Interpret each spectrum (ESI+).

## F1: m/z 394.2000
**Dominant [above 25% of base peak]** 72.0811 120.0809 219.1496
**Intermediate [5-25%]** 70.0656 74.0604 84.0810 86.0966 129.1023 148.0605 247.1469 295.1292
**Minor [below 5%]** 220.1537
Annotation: Small ions: 120.0809 C8H10N+, 86.0966 C5H12N+, 84.0810 C5H10N+, 74.0604 C3H8NO+, 72.0811 C4H10N+, 70.0656 C4H8N+. Tentative formulas, best first: C16H32N3O6S+ (score 0.35, explains 93%). Elutes at 1.2 min.

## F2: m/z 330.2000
**Dominant [above 25% of base peak]** 70.0655 [C4H8N+] 86.0966 [C5H12N+] 229.1550 [C11H21N2O3+]
**Intermediate [5-25%]** 72.0812 [C4H10N+] 74.0605 [C3H8NO+] 84.0446 [C4H6NO+] 84.0810 [C5H10N+] 87.1000 110.0716 [C5H8N3+] 120.0810 [C8H10N+] 129.1025 130.0865 [C6H12NO2+] 155.0814 [C7H11N2O2+] 171.1130 [C8H15N2O2+] 183.1489 [C10H19N2O+] 185.0927 [C8H13N2O3+] 199.1080 [C9H15N2O3+] 217.1185 [C9H17N2O4+] 330.2031 [C15H28N3O5+ (precursor)]
Annotation: Ion C15H28N3O5+, likely [M+H]+ of C15H27N3O5; structure open. (p = 0.71). Elutes at 1.2 min.

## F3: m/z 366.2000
**Dominant [above 25% of base peak]** 72.0812 [C4H10N+] 86.0966 [C5H12N+] 120.0809 [C8H10N+] 136.0759 [C8H10NO+] 249.1239 [C13H17N2O3+] 249.1598 [C14H21N2O2+]
**Intermediate [5-25%]** 70.0655 [C4H8N+] 84.0447 [C4H6NO+] 84.0810 [C5H10N+] 90.0553 [C3H8NO2+] 102.0553 [C4H8NO2+] 110.0714 [C5H8N3+] 121.0847 129.1023 138.0549 [C7H8NO2+] 155.0431 [C4H8N2NaO3+] 156.0767 [C6H10N3O2+] 186.0911 [C12H12NO+] 201.0872 [C8H13N2O4+] 219.1493 [C13H19N2O+] 235.1194 268.1268 [C10H19N3NaO4+ (loss of C6H10O)] 277.1180
Annotation: Best ion formula, uncertain: C16H29N3NaO5+. This ion alone may not settle the call. (p = 0.75). Elutes at 1.3 min.

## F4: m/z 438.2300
**Dominant [above 25% of base peak]** 70.0655 [C4H8N+] 72.0810 [C4H10N+] 86.0966 [C5H12N+] 110.0714 [C5H8N3+] 120.0810 [C8H10N+] 438.2333 [C18H33N5NaO6+ (precursor)]
**Intermediate [5-25%]** 84.0444 [C4H6NO+] 84.0813 [C5H10N+] 102.0550 [C4H8NO2+] 115.0868 [C5H11N2O+] 129.1022 136.0761 [C8H10NO+] 141.0663 [C6H9N2O2+] 143.1179 [C7H15N2O+] 156.0770 [C6H10N3O2+] 159.0764 [C6H11N2O3+] 173.1288 [C8H17N2O2+] 209.1044 215.1384 [C10H19N2O3+] 223.1554 [C11H19N4O+] 244.1674 [C14H23NNaO+] 251.1508 [C12H19N4O2+] 264.1684 [C12H23N3NaO2+] 310.1732 326.1344 [C14H20N3O6+] 339.1652 354.1735 393.2134
Annotation: Best ion formula, uncertain: C18H33N5NaO6+. A better scan would help confirm this. (p = 0.51). Elutes at 1.2 min.

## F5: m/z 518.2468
**Dominant [above 25% of base peak]** 70.0654 [C4H8N+] 72.0812 [C4H10N+] 86.0966 [C5H12N+] 102.0550 [C4H8NO2+]
**Intermediate [5-25%]** 83.0607 [C4H7N2+] 84.0446 [C4H6NO+] 84.0810 [C5H10N+] 87.0997 101.0707 [C4H9N2O+] 129.0658 [C5H9N2O2+] 129.1023 132.1019 [C6H14NO2+] 147.0767 [C5H11N2O3+] 187.1080 [C8H15N2O3+] 197.1283 [C10H17N2O2+] 199.1805 [C11H23N2O+] 212.1032 [C9H14N3O3+] 215.1399 [C10H19N2O3+] 240.0974 [C10H14N3O4+] 241.0823 [C10H13N2O5+] 243.1341 [C11H19N2O4+] 254.1499 [C12H20N3O3+]
**Minor [below 5%]** 130.0869 [C6H12NO2+] 159.0768 [C6H11N2O3+] 187.0719 [C7H11N2O4+] 187.1441 [C9H19N2O2+] 201.0869 [C8H13N2O4+] 302.0970
Annotation: Ion C21H36N5O10+, likely [M+H]+ of C21H35N5O10; structure open. (p = 0.73). Elutes at 1.3 min.

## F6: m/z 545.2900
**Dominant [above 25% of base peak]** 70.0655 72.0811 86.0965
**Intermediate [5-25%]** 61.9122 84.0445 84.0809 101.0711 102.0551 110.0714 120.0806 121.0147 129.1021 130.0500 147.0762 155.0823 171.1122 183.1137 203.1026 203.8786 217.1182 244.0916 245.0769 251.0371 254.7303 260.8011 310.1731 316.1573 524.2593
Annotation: Small ions: 147.0762 C5H11N2O3+, 130.0500 C5H8NO3+, 120.0806 C8H10N+, 110.0714 C5H8N3+, 102.0551 C4H8NO2+, 101.0711 C4H9N2O+, 86.0965 C5H12N+, 84.0809 C5H10N+, 84.0445 C4H6NO+, 72.0811 C4H10N+, 70.0655 C4H8N+. Elutes at 1.2 min.

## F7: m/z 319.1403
**Dominant [above 25% of base peak]** 70.0655 [C4H8N+] 72.0811 [C4H10N+] 84.0810 [C5H10N+] 86.0602 [C4H8NO+] 86.0967 [C5H12N+] 110.0716 [C5H8N3+] 120.0810 [C8H10N+] 129.1026 130.0653 [C9H8N+] 132.0808 [C9H10N+] 159.0918 [C10H11N2+] 187.0874 [C11H11N2O+] 188.0707 [C11H10NO2+] 216.1133 [C12H14N3O+] 285.0874
**Intermediate [5-25%]** 60.0449 [C2H6NO+] 74.0605 [C3H8NO+] 84.0444 [C4H6NO+] 85.0398 [C3H5N2O+] 102.0551 [C4H8NO2+] 128.1074 [C7H14NO+] 146.0604 [C9H8NO+] 173.1284 201.1233 205.0987 243.0770 [C13H11N2O3+ (loss of C2H8N2O)] 244.1083 [C13H14N3O2+ (loss of C2H5NO2)] 260.1033 [C13H14N3O3+ (loss of C2H5NO)]
Annotation: [M+H]+ of C15H18N4O4; probably Asn-Trp, NC(=O)CC(N)C(=O)NC(Cc1c[nH]c2ccccc12)C(=O)O or a near isomer. (p = 0.71). Elutes at 1.3 min.
Ranked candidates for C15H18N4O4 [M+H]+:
0.71 Asn-Trp, NC(=O)CC(N)C(=O)NC(Cc1c[nH]c2ccccc12)C(=O)O
0.29 not listed

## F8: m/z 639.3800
**Dominant [above 25% of base peak]** 70.0655 [C4H8N+] 86.0966 [C5H12N+] 141.1023 [C7H13N2O+] 169.0975 [C8H13N2O2+] 244.1657 [C11H22N3O3+] 264.1710 [C14H22N3O2+] 396.2239 [C18H30N5O5+] 639.3831 [C29H51N8O8+ (precursor)]
**Intermediate [5-25%]** 72.8782 84.0807 [C5H10N+] 120.0808 [C8H10N+] 129.1021 147.1125 [C6H15N2O2+] 183.1496 [C10H19N2O+] 185.0917 [C8H13N2O3+] 221.0912 226.1542 231.0972 [C9H15N2O5+] 325.1861 328.1492 341.1829 351.2035
Annotation: [M+H]+ of C29H50N8O8; a weak lead is CC(C)CC(NC(=O)C1CCCN1C(=O)C(C)N)C(=O)NC(CC(N)=O)C(=O)N1CCCC1C(=O)NC(CCCCN)C(=O)O or something close to it. (p = 0.52). Elutes at 1.2 min.
Ranked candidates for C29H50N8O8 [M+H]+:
0.28 CC(C)CC(NC(=O)C1CCCN1C(=O)C(C)N)C(=O)NC(CC(N)=O)C(=O)N1CCCC1C(=O)NC(CCCCN)C(=O)O
0.72 not listed

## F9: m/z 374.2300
**Dominant [above 25% of base peak]** 86.0966 [C5H12N+] 199.1807 [C11H23N2O+]
**Intermediate [5-25%]** 72.0811 [C4H10N+] 84.0810 [C5H10N+] 129.1024 148.0606 [C5H10NO4+] 173.1287 [C8H17N2O2+] 227.1756 [C12H23N2O2+] 261.1446 [C11H21N2O5+]
**Minor [below 5%]** 130.0502 [C5H8NO3+] 147.0766 [C5H11N2O3+] 147.1133 [C6H15N2O2+] 175.1077 [C7H15N2O3+] 201.1237 [C9H17N2O3+]
Annotation: [M+H]+ of C17H31N3O6; a weak lead is Ile-Ile-Glu, CCC(C)C(N)C(=O)NC(C(=O)NC(CCC(=O)O)C(=O)O)C(C)CC or something close to it. (p = 0.51). Elutes at 1.3 min.
Ranked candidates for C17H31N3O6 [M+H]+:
0.16 Ile-Ile-Glu, CCC(C)C(N)C(=O)NC(C(=O)NC(CCC(=O)O)C(=O)O)C(C)CC
0.10 Leu-Leu-Glu, CC(C)CC(N)C(=O)NC(CC(C)C)C(=O)NC(CCC(=O)O)C(=O)O
0.07 Ile-Leu-Glu, CCC(C)C(N)C(=O)NC(CC(C)C)C(=O)NC(CCC(=O)O)C(=O)O
0.05 Leu-Ile-Glu, CCC(C)C(NC(=O)C(N)CC(C)C)C(=O)NC(CCC(=O)O)C(=O)O
0.62 not listed

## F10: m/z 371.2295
**Dominant [above 25% of base peak]** 70.0655 [C4H8N+] 72.0811 [C4H10N+] 84.0808 [C5H10N+] 86.0966 [C5H12N+] 110.0716 [C5H8N3+] 129.1022 130.0502 [C5H8NO3+] 143.1181 [C7H15N2O+] 201.1234 [C9H17N2O3+]
**Intermediate [5-25%]** 75.0554 [C2H7N2O+] 84.0448 [C4H6NO+] 102.0552 [C4H8NO2+] 136.0756 [C8H10NO+] 156.0770 [C6H10N3O2+] 157.1337 [C8H17N2O+] 171.1127 [C8H15N2O2+] 187.1079 [C8H15N2O3+] 223.1076 [C11H15N2O3+] 229.1559 [C11H21N2O3+]
**Minor [below 5%]** 55.0547 [C4H7+] 87.0555 [C3H7N2O+] 197.1284 [C10H17N2O2+]
Annotation: Ion C17H31N4O5+, likely [M+H]+ of C17H30N4O5; structure open. A better scan would help confirm this. (p = 0.79). Elutes at 1.3 min.

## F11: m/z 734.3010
**Dominant [above 25% of base peak]** 70.0655 [C4H8N+] 84.0810 [C5H10N+] 129.1022 226.1192 [C10H16N3O3+]
**Intermediate [5-25%]** 86.0964 [C5H12N+] 100.1123 [C6H14N+] 114.0865 131.8578 134.8739 136.0621 [C5H6N5+] 183.9609 185.0927 [C8H13N2O3+] 199.9191 214.1761 222.0022 636.6390
Annotation: Ion C29H48N7O13S+, likely [M+H]+ of C29H47N7O13S; structure open. A better scan would help confirm this. (p = 0.76). Elutes at 1.2 min.
Ranked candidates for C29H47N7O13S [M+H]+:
0.07 CSCCC(NC(=O)C(CC(=O)O)NC(=O)C1CCCN1C(=O)C(CCC(=O)O)NC(=O)C(CCCCN)NC(=O)C(N)CC(=O)O)C(=O)O (in silico)
0.03 CSCCC(NC(=O)C(CC(=O)O)NC(=O)C1CCCN1C(=O)C(CCC(=O)O)NC(=O)C(CC(=O)O)NC(=O)C(N)CCCCN)C(=O)O (in silico)
0.90 not listed

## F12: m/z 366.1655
**Dominant [above 25% of base peak]** 86.0966 [C5H12N+] 120.0809 [C8H10N+]
**Intermediate [5-25%]** 70.0655 [C4H8N+] 72.0812 [C4H10N+] 84.0445 [C4H6NO+] 84.0809 [C5H10N+] 90.0552 [C3H8NO2+] 102.0551 [C4H8NO2+] 110.0714 [C5H8N3+] 121.0843 129.1020 136.0759 [C8H10NO+] 138.0549 [C7H8NO2+] 154.0977 [C7H12N3O+] 155.0815 [C7H11N2O2+] 156.0773 [C6H10N3O2+] 166.0866 [C9H12NO2+] 186.0914 [C12H12NO+] 201.0875 [C8H13N2O4+] 249.1236 [C13H17N2O3+] 252.0964 277.1185 [C14H17N2O4+ (loss of C3H7NO2)]
**Minor [below 5%]** 235.1189 [C10H19O6+] 268.1271
Annotation: Ion C17H24N3O6+, likely [M+H]+ of C17H23N3O6; structure open. (p = 0.87). Elutes at 1.2 min.

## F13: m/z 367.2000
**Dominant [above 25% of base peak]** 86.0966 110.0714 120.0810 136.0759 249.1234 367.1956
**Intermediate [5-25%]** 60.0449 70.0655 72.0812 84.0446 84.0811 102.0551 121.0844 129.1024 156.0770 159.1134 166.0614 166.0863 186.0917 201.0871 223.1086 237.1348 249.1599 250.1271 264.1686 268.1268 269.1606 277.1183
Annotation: Small ions: 159.1134 C7H15N2O2+, 156.0770 C6H10N3O2+, 136.0759 C8H10NO+, 120.0810 C8H10N+, 110.0714 C5H8N3+, 102.0551 C4H8NO2+, 86.0966 C5H12N+, 84.0811 C5H10N+, 84.0446 C4H6NO+, 72.0812 C4H10N+, 70.0655 C4H8N+, 60.0449 C2H6NO+. Elutes at 1.2 min.

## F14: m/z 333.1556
**Dominant [above 25% of base peak]** 70.0655 [C4H8N+] 72.0811 [C4H10N+] 86.0966 [C5H12N+] 99.0554 [C4H7N2O+] 187.0868 [C11H11N2O+]
**Intermediate [5-25%]** 84.0444 [C4H6NO+] 84.0809 [C5H10N+] 102.0551 [C4H8NO2+] 104.0529 110.0713 [C5H8N3+] 120.0808 [C8H10N+] 129.1023 130.0863 [C6H12NO2+] 132.0808 [C9H10N+] 159.0918 [C10H11N2+] 162.0555 [C9H8NO2+] 170.0601 [C11H8NO+] 173.0923 [C7H13N2O3+] 183.1492 185.1655 187.1077 [C8H15N2O3+] 199.1803 201.0871 [C8H13N2O4+] 215.1387 217.1368 230.1290 [C13H16N3O+] 245.0920 [C13H13N2O3+ (loss of C3H8N2O)] 258.1241 [C14H16N3O2+ (loss of C2H5NO2)]
Annotation: [M+H]+ of C16H20N4O4; probably CC(N)C(=O)NC(Cc1c[nH]c2ccccc12)C(=O)NCC(=O)O or a near isomer. (p = 0.73). Elutes at 1.2 min.
Ranked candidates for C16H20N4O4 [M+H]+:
0.73 CC(N)C(=O)NC(Cc1c[nH]c2ccccc12)C(=O)NCC(=O)O
0.27 not listed

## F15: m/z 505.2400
**Dominant [above 25% of base peak]** 70.0655 [C4H8N+] 72.0812 [C4H10N+] 84.0446 [C4H6NO+] 86.0967 [C5H12N+] 110.0714 [C5H8N3+] 147.0764 [C5H11N2O3+]
**Intermediate [5-25%]** 56.0501 [C3H6N+] 84.0809 [C5H10N+] 101.0711 [C4H9N2O+] 102.0553 [C4H8NO2+] 104.0529 120.0808 [C8H10N+] 127.0869 [C6H11N2O+] 129.1023 130.0499 [C5H8NO3+] 143.1178 [C7H15N2O+] 155.0827 159.0774 159.0915 [C10H11N2+] 173.0920 [C7H13N2O3+] 187.0713 187.0877 [C11H11N2O+] 187.1066 204.0980 [C7H14N3O4+] 230.1155 [C12H17NNaO2+] 244.0934 [C9H14N3O5+] 244.1653 [C11H22N3O3+] 301.1502 [C12H21N4O5+]
Annotation: Best ion formula, uncertain: C21H34N6NaO7+. This ion alone may not settle the call. (p = 0.59). Elutes at 1.3 min.

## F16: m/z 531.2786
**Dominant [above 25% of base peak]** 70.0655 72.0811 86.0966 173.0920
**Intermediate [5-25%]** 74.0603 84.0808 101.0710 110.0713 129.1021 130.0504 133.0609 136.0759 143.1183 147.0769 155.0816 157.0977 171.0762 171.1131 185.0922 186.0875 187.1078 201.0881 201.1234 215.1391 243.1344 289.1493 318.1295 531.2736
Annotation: Small ions: 173.0920 C7H13N2O3+, 171.1131 C8H15N2O2+, 171.0762 C7H11N2O3+, 157.0977 C7H13N2O2+, 155.0816 C7H11N2O2+, 147.0769 C5H11N2O3+, 143.1183 C7H15N2O+, 136.0759 C8H10NO+, 130.0504 C5H8NO3+, 110.0713 C5H8N3+, 101.0710 C4H9N2O+, 86.0966 C5H12N+, 84.0808 C5H10N+, 74.0603 C3H8NO+, 72.0811 C4H10N+, 70.0655 C4H8N+. Elutes at 1.2 min.

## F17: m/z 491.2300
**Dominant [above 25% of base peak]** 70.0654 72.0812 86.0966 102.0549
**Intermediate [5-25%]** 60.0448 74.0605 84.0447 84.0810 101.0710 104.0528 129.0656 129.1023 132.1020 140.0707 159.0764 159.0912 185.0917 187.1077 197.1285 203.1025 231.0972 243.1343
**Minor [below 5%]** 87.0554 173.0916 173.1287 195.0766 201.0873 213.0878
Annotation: Small ions: 159.0912 C10H11N2+, 159.0764 C6H11N2O3+, 140.0707 C7H10NO2+, 132.1020 C6H14NO2+, 129.0656 C5H9N2O2+, 102.0549 C4H8NO2+, 101.0710 C4H9N2O+, 86.0966 C5H12N+, 84.0810 C5H10N+, 84.0447 C4H6NO+, 74.0605 C3H8NO+, 72.0812 C4H10N+, 70.0654 C4H8N+, 60.0448 C2H6NO+. Elutes at 1.3 min.

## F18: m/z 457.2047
**Dominant [above 25% of base peak]** 70.0655 [C4H8N+] 72.0811 [C4H10N+] 84.0809 [C5H10N+] 86.0966 [C5H12N+] 110.0714 [C5H8N3+] 129.1023 156.0773 [C6H10N3O2+] 229.1542 [C11H21N2O3+] 457.2059 [C21H30N4NaO6+ (precursor)]
**Intermediate [5-25%]** 87.0552 [C3H7N2O+] 120.0809 [C8H10N+] 138.0531 [C5H9NNaO2+] 147.0763 [C5H11N2O3+] 166.0617 [C7H8N3O2+] 187.1082 [C8H15N2O3+] 209.0898 [C8H14N2NaO3+] 215.1393 [C10H19N2O3+] 217.1186 [C9H17N2O4+] 223.1557 [C11H19N4O+] 237.1343 244.1293 [C10H18N3O4+] 245.1121 [C8H18N2NaO5+] 251.1504 [C12H19N4O2+] 289.1171 [C13H18N2NaO4+] 342.1437 386.1682 [C18H25N3NaO5+ (loss of C3H5NO)] 407.2079 413.1803 [C19H26N4NaO5+ (loss of C2H4O)]
Annotation: Ion C21H30N4NaO6+, likely [M+Na]+ of C21H30N4O6; structure open. Likely class: Polypeptides. (p = 0.88). Elutes at 1.2 min.
Ranked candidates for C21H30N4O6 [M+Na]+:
0.08 CC(NC(=O)C1CCCN1C(=O)C(NC(=O)C(N)Cc1ccccc1)C(C)O)C(=O)O (in silico)
0.05 CC(NC(=O)C1CCCN1C(=O)C(Cc1ccccc1)NC(=O)C(N)C(C)O)C(=O)O (in silico)
0.87 not listed

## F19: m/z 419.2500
**Dominant [above 25% of base peak]** 70.0655 [C4H8N+] 72.0811 [C4H10N+] 86.0966 [C5H12N+] 159.1132 [C7H15N2O2+]
**Intermediate [5-25%]** 74.0603 [C3H8NO+] 84.0447 [C4H6NO+] 84.0810 [C5H10N+] 87.0554 [C3H7N2O+] 88.0396 [C3H6NO2+] 102.0550 [C4H8NO2+] 110.0716 [C5H8N3+] 116.0705 [C5H10NO2+] 120.0813 [C8H10N+] 127.0865 [C6H11N2O+] 129.1025 132.1024 [C6H14NO2+] 159.0926 [C10H11N2+] 173.1289 [C8H17N2O2+] 186.1245 [C8H16N3O2+] 187.1080 [C8H15N2O3+] 187.1443 [C9H19N2O2+] 201.1234 [C9H17N2O3+] 205.1188 [C8H17N2O4+] 214.1197 [C9H16N3O3+] 219.1353 233.1498 [C10H21N2O4+] 258.1605 [C15H20N3O+] 322.1393
Annotation: Best ion formula, uncertain: C18H35N4O7+. (p = 0.69). Elutes at 1.3 min.

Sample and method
Source: Mus musculus
Instrument: Q Exactive
Preparation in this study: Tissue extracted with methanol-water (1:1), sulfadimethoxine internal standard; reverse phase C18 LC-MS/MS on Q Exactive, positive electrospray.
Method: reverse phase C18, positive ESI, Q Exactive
Extract: methanol-water (1:1)
Title: ABX 3D Mouse Plates 1-16
